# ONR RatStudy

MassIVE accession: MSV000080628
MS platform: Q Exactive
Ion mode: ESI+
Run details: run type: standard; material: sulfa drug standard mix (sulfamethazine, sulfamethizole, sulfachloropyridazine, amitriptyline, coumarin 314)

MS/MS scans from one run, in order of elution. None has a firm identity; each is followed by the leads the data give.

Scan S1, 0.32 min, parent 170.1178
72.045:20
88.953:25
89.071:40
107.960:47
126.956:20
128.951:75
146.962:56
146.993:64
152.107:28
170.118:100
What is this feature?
Best ion formula, uncertain: C9H16NO2+. Much of the strong signal is not assigned to this ion.

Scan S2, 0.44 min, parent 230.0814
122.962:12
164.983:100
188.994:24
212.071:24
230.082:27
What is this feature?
The ion is C13H12NO3+. This scan alone may not settle the call. Much of the strong signal is not assigned to this ion.

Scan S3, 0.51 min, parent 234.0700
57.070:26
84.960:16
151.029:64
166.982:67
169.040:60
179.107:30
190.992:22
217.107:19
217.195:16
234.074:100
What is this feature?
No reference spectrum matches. No formula scored well.

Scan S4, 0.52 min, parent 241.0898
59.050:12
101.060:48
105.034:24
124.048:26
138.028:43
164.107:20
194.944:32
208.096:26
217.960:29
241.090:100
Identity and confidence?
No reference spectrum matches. No formula scored well. By mass alone: 59.050 C3H7O+.

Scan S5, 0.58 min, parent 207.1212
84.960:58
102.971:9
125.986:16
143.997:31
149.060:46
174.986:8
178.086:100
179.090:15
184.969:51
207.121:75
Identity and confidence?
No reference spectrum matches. No formula scored well.

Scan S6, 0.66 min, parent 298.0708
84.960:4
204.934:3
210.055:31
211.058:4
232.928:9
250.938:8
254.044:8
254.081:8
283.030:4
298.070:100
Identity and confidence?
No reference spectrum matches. No formula scored well. Mass differences fit CO2 to 254.081.

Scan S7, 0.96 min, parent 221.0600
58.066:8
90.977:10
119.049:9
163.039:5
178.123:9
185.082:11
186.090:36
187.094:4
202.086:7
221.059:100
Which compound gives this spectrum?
Ion C10H10ClN4+, likely [M+H]+ of C10H9ClN4; structure open.

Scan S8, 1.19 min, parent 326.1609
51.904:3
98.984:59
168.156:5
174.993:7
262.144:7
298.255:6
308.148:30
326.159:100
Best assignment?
Best ion formula, uncertain: C16H24NO6+.

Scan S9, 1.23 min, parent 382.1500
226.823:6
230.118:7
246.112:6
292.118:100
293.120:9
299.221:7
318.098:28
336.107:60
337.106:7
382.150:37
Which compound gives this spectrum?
Best ion formula, uncertain: C18H24NO8+.
Peak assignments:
382.150: precursor
336.107: C16H18NO7+ (loss of C2H6O)
318.098: C16H16NO6+ (loss of C2H8O2)
292.118: C15H18NO5+ (loss of C3H6O3)
246.112: C14H16NO3+
230.118: C14H16NO2+

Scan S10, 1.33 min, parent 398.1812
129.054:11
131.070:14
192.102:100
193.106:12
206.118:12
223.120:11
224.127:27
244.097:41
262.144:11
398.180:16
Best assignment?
Best ion formula, uncertain: C19H28NO8+. This scan alone may not settle the call.
Peak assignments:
398.180: precursor
262.144: C15H20NO3+
224.127: C12H18NO3+
223.120: C12H17NO3+•
206.118: C12H16NO2+
192.102: C11H14NO2+
131.070: C6H11O3+
129.054: C6H9O3+

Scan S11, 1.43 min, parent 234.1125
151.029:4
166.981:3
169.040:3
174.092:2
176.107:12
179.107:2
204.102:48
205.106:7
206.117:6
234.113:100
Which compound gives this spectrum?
Ion C13H16NO3+, likely [M+H]+ of C13H15NO3; structure open.
Peak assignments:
234.113: precursor
206.117: C12H16NO2+ (loss of CO)
204.102: C12H14NO2+ (loss of CH2O)
176.107: C11H14NO+ (loss of C2H2O2)
174.092: C11H12NO+ (loss of C2H4O2)

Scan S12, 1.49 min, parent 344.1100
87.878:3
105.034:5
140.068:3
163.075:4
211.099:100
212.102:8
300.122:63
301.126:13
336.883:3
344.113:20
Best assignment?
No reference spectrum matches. Candidate ion formulas, none certain: C16H19NNaO6+, score 0.18.

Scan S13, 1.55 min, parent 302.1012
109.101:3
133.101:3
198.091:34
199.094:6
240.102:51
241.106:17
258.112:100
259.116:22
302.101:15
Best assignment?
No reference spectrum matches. Candidate ion formulas, none certain: C16H16NO5+, score 0.38. Mass differences fit CO2 to 258.112.

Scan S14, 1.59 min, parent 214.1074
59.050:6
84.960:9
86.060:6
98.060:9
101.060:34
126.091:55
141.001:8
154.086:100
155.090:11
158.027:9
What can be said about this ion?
Ion C10H16NO4+, likely [M+H]+ of C10H15NO4; structure open.
Peak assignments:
154.086: C8H12NO2+ (loss of C2H4O2)
126.091: C7H12NO+ (loss of C3H4O3)
101.060: C5H9O2+
98.060: C5H8NO+
86.060: C4H8NO+
59.050: C3H7O+

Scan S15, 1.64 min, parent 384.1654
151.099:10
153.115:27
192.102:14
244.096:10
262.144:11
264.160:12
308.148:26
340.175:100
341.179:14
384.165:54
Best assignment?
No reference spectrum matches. Candidate ion formulas, none certain: C18H26NO8+, score 0.59. If C18H26NO8+: fragments: 340.175 C17H26NO6+, 308.148 C16H22NO5+, 264.160 C15H22NO3+, 262.144 C15H20NO3+, 192.102 C11H14NO2+. Mass differences fit CO2 to 340.175.

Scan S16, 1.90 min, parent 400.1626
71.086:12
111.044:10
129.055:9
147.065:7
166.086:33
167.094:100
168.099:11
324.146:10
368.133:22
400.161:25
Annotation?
Best ion formula, uncertain: C18H26NO9+.
Peak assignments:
400.161: precursor
368.133: C17H22NO8+ (loss of CH4O)
324.146: C16H22NO6+ (loss of C2H4O3)
167.094: C9H13NO2+•
166.086: C9H12NO2+
147.065: C6H11O4+
129.055: C6H9O3+
111.044: C6H7O2+
71.086: C5H11+

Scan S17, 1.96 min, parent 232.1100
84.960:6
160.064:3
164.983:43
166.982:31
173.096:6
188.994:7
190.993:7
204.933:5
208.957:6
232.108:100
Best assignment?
Reads as inorganic or metal-containing ion. This scan alone may not settle the call.

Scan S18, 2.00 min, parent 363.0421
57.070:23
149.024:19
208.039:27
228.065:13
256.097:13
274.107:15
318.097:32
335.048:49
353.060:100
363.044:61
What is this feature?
Reads as metal adduct ion.

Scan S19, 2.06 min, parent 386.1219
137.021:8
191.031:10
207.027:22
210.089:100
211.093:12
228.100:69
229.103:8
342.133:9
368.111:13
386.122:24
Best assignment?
Ion C18H21NNaO7+, likely [M+Na]+ of C18H21NO7; structure open.
Peak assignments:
386.122: precursor
368.111: C18H19NNaO6+ (loss of H2O)
342.133: C17H21NNaO5+ (loss of CO2)
228.100: C12H15NNaO2+
210.089: C12H13NNaO+
207.027: C8H8NaO5+
191.031: C8H8NaO4+
137.021: C5H6NaO3+

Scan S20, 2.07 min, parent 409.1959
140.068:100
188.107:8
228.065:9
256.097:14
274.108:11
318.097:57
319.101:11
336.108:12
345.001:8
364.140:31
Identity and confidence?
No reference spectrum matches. No formula scored well.

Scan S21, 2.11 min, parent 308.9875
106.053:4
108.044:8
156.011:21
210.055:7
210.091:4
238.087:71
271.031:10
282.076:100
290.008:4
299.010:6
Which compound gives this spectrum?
The ion is C9H10KN4O2S2+. This ion alone may not settle the call. Much of the strong signal is not assigned to this ion.

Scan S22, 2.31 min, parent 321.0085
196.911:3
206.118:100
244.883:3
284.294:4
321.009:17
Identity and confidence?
The ion is C10H10N4NaO3S2+. This ion alone may not settle the call. Much of the strong signal is not assigned to this ion.

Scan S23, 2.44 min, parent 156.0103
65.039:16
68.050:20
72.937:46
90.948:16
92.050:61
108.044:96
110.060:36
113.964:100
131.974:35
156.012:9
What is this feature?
Ion C6H6NO2S+, likely [M+H]+ of C6H5NO2S; structure open.
Peak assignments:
156.012: precursor
113.964: C3NO2S+ (loss of C3H6)
108.044: C6H6NO+ (loss of OS)
92.050: C6H6N+ (loss of O2S)
68.050: C4H6N+ (loss of C2O2S)
65.039: C5H5+ (loss of CHNO2S)

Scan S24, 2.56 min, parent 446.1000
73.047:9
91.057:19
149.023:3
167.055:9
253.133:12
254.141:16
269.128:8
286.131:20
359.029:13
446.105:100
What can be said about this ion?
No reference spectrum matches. No formula scored well.

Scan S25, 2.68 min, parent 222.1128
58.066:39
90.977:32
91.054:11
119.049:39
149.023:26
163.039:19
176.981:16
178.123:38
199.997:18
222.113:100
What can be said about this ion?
Best ion formula, uncertain: C12H16NO3+.
Peak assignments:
222.113: precursor
178.123: C11H16NO+ (loss of CO2)
163.039: C9H7O3+ (loss of C3H9N)
149.023: C8H5O3+ (loss of C4H11N)
119.049: C8H7O+
91.054: C7H7+
58.066: C3H8N+

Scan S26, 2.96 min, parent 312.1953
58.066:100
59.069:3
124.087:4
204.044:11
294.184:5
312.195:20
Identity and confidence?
Ion C20H26NO2+, likely [M+H]+ of C20H25NO2; structure open.
Peak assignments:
312.195: precursor
294.184: C20H24NO+ (loss of H2O)
58.066: C3H8N+

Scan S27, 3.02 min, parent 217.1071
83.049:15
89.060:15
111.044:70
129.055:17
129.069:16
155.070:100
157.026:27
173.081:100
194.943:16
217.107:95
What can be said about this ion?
[M+H]+ of C10H16O5; a weak lead is Lactone G (AA-DEG), O=C1CCCCC(=O)OCCOCCO1 or something close to it.
Peak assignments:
217.107: precursor
173.081: C8H13O4+ (loss of C2H4O)
155.070: C8H11O3+ (loss of C2H6O2)
129.055: C6H9O3+ (loss of C4H8O2)
111.044: C6H7O2+
89.060: C4H9O2+
83.049: C5H7O+
Possible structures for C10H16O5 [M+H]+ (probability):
Lactone G (AA-DEG), O=C1CCCCC(=O)OCCOCCO1: 49%
none of these: 51%

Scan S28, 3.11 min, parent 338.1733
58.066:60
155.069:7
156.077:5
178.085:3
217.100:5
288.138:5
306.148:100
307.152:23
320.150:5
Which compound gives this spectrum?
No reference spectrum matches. Candidate ion formulas, none certain: C14H29NO6P+, score 0.25. Mass differences fit CH4O to 306.148. By mass alone: 58.066 C3H8N+.

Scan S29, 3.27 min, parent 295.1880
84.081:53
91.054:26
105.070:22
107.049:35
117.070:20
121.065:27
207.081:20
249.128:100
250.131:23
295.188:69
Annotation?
Ion C20H24NO+, likely [M+H]+ of C20H23NO; structure open. The selected precursor is its M+1 isotope peak.

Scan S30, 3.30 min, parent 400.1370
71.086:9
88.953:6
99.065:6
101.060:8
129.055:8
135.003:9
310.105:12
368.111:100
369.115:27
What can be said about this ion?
Ion C19H23NNaO7+, likely [M+Na]+ of C19H23NO7; structure open. This scan alone may not settle the call.
Peak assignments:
368.111: C18H19NNaO6+ (loss of CH4O)
310.105: C16H17NNaO4+ (loss of C3H6O3)
129.055: C6H9O3+
101.060: C5H9O2+
71.086: C5H11+

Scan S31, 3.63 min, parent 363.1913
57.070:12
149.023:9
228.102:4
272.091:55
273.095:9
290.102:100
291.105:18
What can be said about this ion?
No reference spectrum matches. Candidate ion formulas, none certain: C19H27N2O5+, score 0.16. By mass alone: 57.070 C4H9+.

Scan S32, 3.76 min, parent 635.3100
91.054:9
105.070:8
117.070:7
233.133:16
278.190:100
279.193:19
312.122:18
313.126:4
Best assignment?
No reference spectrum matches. No formula scored well. By mass alone: 117.070 C9H9+, 105.070 C8H9+, 91.054 C7H7+.

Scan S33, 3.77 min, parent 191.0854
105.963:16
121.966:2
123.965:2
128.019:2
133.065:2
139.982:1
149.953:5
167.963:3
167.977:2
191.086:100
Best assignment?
Best ion formula, uncertain: C15H11+. Possibly formed in the source.

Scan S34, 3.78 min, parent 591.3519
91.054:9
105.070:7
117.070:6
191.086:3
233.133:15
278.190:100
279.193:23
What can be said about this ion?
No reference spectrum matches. No formula scored well. By mass alone: 117.070 C9H9+, 105.070 C8H9+, 91.054 C7H7+.
